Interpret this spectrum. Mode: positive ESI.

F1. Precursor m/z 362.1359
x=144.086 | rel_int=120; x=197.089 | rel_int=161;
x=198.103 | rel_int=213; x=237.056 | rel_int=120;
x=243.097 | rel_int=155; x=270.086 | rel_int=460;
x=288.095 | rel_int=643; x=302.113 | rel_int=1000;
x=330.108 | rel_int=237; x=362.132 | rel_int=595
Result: Losses from the precursor: CH4O to 330.108, C2H4O2 to 302.113. Formula candidates: C13H26NNaO7P+ 0.08. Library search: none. Retention time: 1.9 min.

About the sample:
Sample origin: Homo sapiens
MS platform: maXis
Study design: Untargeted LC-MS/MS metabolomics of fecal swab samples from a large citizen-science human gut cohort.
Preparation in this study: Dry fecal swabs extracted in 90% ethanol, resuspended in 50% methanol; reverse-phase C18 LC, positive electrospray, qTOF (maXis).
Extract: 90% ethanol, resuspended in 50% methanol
Material: feces
Clinical group: unhealthy (not otherwise specified)
Project: AmericanGut3K dataset
Keywords: Fecal
